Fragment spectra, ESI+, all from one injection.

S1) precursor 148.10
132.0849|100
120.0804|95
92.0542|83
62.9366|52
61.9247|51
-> Reads as inorganic or metal-containing ion. A better scan would help confirm this. RT 10.1 min.

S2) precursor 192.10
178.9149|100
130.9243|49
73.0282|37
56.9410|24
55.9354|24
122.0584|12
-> Reads as inorganic or metal-containing ion. A better scan would help confirm this. RT 10.1 min.

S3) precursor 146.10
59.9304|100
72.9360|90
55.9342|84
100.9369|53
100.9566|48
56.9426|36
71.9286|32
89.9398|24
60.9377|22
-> Reads as inorganic or metal-containing ion. RT 10.1 min.

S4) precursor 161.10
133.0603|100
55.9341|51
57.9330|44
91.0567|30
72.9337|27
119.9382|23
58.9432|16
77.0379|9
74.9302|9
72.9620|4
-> Reads as inorganic or metal-containing ion. A better scan would help confirm this. RT 10.1 min.

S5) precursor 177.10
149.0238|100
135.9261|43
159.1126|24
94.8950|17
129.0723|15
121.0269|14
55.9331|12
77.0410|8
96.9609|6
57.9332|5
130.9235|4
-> Reads as inorganic or metal-containing ion. A better scan would help confirm this. RT 10.1 min.

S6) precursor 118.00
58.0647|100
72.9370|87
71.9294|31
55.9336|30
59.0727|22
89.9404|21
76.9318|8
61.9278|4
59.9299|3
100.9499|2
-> Reads as inorganic or metal-containing ion. RT 10.1 min.

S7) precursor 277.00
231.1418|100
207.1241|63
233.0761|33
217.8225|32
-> Reads as inorganic or metal-containing ion. A better scan would help confirm this. RT 10.1 min.

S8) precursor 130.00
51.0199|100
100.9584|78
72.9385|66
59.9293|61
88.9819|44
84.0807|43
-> Reads as inorganic or metal-containing ion. A better scan would help confirm this. RT 10.1 min.

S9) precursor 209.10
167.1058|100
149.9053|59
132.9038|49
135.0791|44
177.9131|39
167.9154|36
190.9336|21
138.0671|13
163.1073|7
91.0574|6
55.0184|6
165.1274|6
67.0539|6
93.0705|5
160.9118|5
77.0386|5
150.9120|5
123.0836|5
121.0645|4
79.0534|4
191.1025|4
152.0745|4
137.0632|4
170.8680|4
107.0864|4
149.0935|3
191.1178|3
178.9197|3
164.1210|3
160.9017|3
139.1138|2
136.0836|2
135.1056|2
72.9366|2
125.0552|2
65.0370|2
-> Reads as inorganic or metal-containing ion. A better scan would help confirm this. RT 10.1 min.

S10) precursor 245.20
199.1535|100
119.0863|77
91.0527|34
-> Reads as inorganic or metal-containing ion. A better scan would help confirm this. RT 10.1 min.

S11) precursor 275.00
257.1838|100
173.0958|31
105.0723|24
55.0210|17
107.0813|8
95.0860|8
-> No confident formula. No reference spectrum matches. RT 10.1 min.

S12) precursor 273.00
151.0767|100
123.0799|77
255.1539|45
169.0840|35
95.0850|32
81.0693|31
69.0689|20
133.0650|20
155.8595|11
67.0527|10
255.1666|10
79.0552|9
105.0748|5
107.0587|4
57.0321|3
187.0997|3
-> Reads as inorganic or metal-containing ion. A better scan would help confirm this. RT 10.1 min.

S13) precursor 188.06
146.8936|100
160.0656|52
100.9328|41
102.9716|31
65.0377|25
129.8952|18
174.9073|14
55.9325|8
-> Reads as inorganic or metal-containing ion. A better scan would help confirm this. RT 10.2 min.

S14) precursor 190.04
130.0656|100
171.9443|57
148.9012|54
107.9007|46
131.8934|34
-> Reads as inorganic or metal-containing ion. A better scan would help confirm this. RT 10.2 min.

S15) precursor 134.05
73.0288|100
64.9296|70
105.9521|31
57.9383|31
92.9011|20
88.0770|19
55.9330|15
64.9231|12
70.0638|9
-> Reads as inorganic or metal-containing ion. A better scan would help confirm this. RT 10.2 min.

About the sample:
Species: Mus musculus
MS platform: ABI Sciex 5600 TripleTOF
Treatment: none (chow diet)
Genotype: Ahr knockout (Ahr-/-)
Material: serum
Run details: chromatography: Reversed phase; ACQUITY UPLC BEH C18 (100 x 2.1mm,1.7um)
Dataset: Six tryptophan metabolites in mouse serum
